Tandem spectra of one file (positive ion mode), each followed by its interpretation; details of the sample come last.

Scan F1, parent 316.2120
130.0863, int 100 (C6H12NO2+)
112.0757, int 34 (C6H10NO+)
84.0809, int 26 (C5H10N+)
316.2127, int 23 (C16H30NO5+ (precursor))
101.0599, int 10 (C5H9O2+)
72.0811, int 7 (C4H10N+)
224.1567, int 4
169.0588, int 4
Ion C16H30NO5+, likely [M+H]+ of C16H29NO5; structure open. Confidence 0.73. Eluted at 2.8 min.

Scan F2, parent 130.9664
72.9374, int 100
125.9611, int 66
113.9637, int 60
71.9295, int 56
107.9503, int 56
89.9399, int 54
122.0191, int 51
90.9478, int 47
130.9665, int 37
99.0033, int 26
Reads as inorganic or metal-containing ion. Confidence 0.80. Eluted at 2.7 min.

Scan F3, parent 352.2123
352.2119, int 100 (C19H30NO5+ (precursor))
204.1375, int 24 (C13H18NO+)
222.1494, int 14 (C13H20NO2+)
85.0649, int 8 (C5H9O+)
306.2088, int 7
295.7929, int 5
167.1302, int 5
Ion C19H30NO5+, likely [M+H]+ of C19H29NO5; structure open. Confidence 0.71. Eluted at 2.7 min.

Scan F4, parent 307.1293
307.1283, int 100 (C15H19N2O5+ (precursor))
265.1184, int 20 (C13H17N2O4+ (loss of C2H2O))
289.1176, int 17 (C15H17N2O4+ (loss of H2O))
247.1070, int 13 (C13H15N2O3+ (loss of C2H4O2))
178.0860, int 7 (C10H12NO2+)
230.0799, int 4
271.1687, int 3
189.7740, int 2
63.9178, int 2
58.9498, int 2
Ion C15H19N2O5+, likely [M+H]+ of C15H18N2O5; structure open. Confidence 0.87. Eluted at 2.7 min.

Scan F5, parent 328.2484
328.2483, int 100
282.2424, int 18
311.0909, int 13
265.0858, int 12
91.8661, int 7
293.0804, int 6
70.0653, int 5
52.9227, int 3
Best ion formula, uncertain: C18H34NO4+. Eluted at 2.8 min.

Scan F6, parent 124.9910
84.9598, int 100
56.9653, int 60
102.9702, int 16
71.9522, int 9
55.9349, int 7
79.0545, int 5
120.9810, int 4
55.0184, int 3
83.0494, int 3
Reads as inorganic or metal-containing ion. Confidence 0.80. Eluted at 2.7 min.

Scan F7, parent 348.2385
118.0863, int 100 (C5H12NO2+)
348.2388, int 74 (C17H34NO6+ (precursor))
330.2275, int 20 (C17H32NO5+ (loss of H2O))
160.0972, int 12 (C7H14NO3+)
193.8830, int 8
195.1376, int 8
193.8650, int 6
101.0598, int 6 (C5H9O2+)
174.1129, int 6 (C8H16NO3+)
100.0754, int 6 (C5H10NO+)
Best ion formula, uncertain: C17H34NO6+. Confidence 0.60. Eluted at 2.7 min.

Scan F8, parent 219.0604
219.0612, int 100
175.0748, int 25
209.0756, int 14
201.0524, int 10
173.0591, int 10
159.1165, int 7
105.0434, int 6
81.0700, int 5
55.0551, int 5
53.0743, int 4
Not annotated. Eluted at 2.7 min.

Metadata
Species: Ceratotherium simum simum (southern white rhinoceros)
Instrument: Q Exactive
Run details: method: C18 reverse phase, positive ESI, Q Exactive; health: healthy; setting: zoo; material: feces; latitude and longitude as deposited: 32.88 N, 117.23 W; extract: methanol-water (1:1); sex: female
Data set: SD Zoo - Rhino fecal samples 2019
